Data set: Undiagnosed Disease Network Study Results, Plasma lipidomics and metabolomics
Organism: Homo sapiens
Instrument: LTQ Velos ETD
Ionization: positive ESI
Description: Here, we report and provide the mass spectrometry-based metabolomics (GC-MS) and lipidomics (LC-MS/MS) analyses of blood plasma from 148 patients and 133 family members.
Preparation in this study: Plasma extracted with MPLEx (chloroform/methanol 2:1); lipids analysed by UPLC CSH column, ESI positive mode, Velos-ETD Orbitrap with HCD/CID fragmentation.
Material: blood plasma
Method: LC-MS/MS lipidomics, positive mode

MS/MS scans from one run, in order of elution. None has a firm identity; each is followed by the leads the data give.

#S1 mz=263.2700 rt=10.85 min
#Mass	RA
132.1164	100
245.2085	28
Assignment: Ion formula probably C14H35N2O2+. This scan alone may not settle the call. Much of the strong signal is not assigned to this ion.

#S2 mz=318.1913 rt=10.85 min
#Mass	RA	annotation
99.0440	100	C5H7O2+
97.0647	43	C6H9O+
157.0861	43	C8H13O3+
115.0754	35	C6H11O2+
101.0597	14	C5H9O2+
113.0599	10	C6H9O2+
141.0906	7	C8H13O2+
95.0852	7	C7H11+
318.1866	7
123.0807	7	C8H11O+
169.0865	6	C9H13O3+
109.0649	5	C7H9O+
145.0501	5	C6H9O4+
203.0910	5	C9H15O5+
137.0965	5	C9H13O+
111.0443	4	C6H7O2+
125.0600	4	C7H9O2+
Assignment: Likely formula C15H24O6 ([M+NH4]+, ion C15H28NO6+).
Candidates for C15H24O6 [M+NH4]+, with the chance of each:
- CC=COC1C(C2COC(C)(C)O2)OC2OC(C)(C)OC21 0.11
- none of these 0.89

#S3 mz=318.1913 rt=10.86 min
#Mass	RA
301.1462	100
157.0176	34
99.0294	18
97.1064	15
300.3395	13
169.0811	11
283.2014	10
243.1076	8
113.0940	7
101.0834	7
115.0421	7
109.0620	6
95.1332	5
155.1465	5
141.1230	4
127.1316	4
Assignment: The ion is C15H28NO6+. This scan alone may not settle the call. Much of the strong signal is not assigned to this ion.

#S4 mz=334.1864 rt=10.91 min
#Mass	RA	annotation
215.1283	100	C11H19O4+
97.0646	94	C6H9O+
101.0597	65	C5H9O2+
317.2840	64
99.0441	63	C5H7O2+
115.0758	54	C6H11O2+
169.0863	51	C9H13O3+
131.0702	49	C6H11O3+
113.0599	41	C6H9O2+
111.0799	32	C7H11O+
123.0814	24	C8H11O+
316.1934	23
95.0858	23	C7H11+
109.0649	21	C7H9O+
127.0759	21	C7H11O2+
109.1009	20	C8H13+
122.8574	16
316.2358	16
316.1459	15
321.2678	15
92.9589	13
Assignment: Ion formula probably C15H28NO7+. This spectrum alone may not be enough to confirm it.

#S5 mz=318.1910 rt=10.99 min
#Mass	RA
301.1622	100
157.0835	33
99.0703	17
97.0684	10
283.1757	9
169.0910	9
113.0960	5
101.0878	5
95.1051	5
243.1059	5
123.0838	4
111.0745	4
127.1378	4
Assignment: Ion formula probably C15H28NO6+. This scan alone may not settle the call.

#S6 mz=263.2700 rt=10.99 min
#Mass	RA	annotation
132.1385	100	C7H18NO+
104.9922	16
245.2269	8
245.1537	7
245.1175	4
Assignment: Ion formula probably C14H35N2O2+.

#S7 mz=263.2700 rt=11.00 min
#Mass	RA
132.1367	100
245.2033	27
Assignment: Ion formula probably C14H35N2O2+. This scan alone may not settle the call. Much of the strong signal is not assigned to this ion.

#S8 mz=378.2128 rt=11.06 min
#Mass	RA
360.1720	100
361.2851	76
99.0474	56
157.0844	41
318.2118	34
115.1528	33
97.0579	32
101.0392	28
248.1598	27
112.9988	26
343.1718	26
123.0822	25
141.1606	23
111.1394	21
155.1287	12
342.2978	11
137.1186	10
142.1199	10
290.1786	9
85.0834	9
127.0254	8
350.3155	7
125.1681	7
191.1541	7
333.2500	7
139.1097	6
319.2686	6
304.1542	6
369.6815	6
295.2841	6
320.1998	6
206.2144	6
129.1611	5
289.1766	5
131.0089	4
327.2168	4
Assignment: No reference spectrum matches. Formula: undetermined. Low-mass fragments fit 155.1287 C7H15N4+, 101.0392 C8H5+.

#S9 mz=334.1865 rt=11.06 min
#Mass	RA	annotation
215.1285	100	C11H19O4+
97.0649	67	C6H9O+
99.0439	52	C5H7O2+
115.0759	46	C6H11O2+
101.0593	45	C5H9O2+
113.0598	44	C6H9O2+
169.0858	40	C9H13O3+
123.0806	32	C8H11O+
316.1899	29
157.0872	23
241.2694	23
109.0651	22	C7H9O+
131.0703	22	C6H11O3+
317.2842	18
289.2806	17
282.7227	16
91.0544	16	C7H7+
125.0583	16
120.0107	15
272.8147	15
234.8654	15
310.8187	14
Assignment: Ion formula probably C15H28NO7+. This spectrum alone may not be enough to confirm it.

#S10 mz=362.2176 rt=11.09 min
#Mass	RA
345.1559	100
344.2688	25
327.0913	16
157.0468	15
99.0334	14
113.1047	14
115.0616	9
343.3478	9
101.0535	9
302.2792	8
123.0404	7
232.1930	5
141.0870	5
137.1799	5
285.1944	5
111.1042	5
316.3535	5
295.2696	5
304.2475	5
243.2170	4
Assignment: The ion is C17H32NO7+. This scan alone may not settle the call.

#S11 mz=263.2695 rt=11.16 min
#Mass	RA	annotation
132.1384	100	C7H18NO+
104.9923	13
245.2269	12
245.1537	7
245.1174	5
109.1013	5	C8H13+
Assignment: Ion formula probably C14H35N2O2+.

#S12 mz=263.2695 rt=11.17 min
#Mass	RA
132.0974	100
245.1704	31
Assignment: Ion formula probably C14H35N2O2+. This scan alone may not settle the call. Much of the strong signal is not assigned to this ion.

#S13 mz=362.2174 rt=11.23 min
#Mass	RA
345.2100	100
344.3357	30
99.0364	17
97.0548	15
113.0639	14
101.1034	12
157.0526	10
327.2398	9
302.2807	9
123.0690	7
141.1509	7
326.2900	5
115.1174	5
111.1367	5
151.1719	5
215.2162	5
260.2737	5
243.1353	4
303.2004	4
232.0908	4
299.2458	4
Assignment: The ion is C17H32NO7+. This scan alone may not settle the call.

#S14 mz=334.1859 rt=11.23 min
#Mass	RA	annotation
97.0646	100	C6H9O+
215.1283	88	C11H19O4+
101.0596	74	C5H9O2+
99.0439	73	C5H7O2+
115.0753	59	C6H11O2+
113.0598	58	C6H9O2+
123.0802	57	C8H11O+
317.2865	50
169.0862	50	C9H13O3+
131.0702	45	C6H11O3+
95.0853	41	C7H11+
109.0647	40	C7H9O+
241.2711	29
111.0438	28	C6H7O2+
157.0860	25	C8H13O3+
125.0601	24	C7H9O2+
185.1336	21	C14H17+
164.1079	20	C10H14NO+
324.1154	19
108.8554	19
Assignment: Ion formula probably C15H28NO7+. This spectrum alone may not be enough to confirm it.

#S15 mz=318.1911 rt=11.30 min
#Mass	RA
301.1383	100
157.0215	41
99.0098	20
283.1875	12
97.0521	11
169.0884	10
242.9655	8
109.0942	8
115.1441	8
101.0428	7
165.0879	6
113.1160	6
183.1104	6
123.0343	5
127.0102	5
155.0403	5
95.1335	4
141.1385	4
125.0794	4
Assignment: The ion is C15H28NO6+. This scan alone may not settle the call. Much of the strong signal is not assigned to this ion.

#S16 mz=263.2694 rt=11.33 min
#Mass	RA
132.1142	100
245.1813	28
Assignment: Ion formula probably C14H35N2O2+. This scan alone may not settle the call.
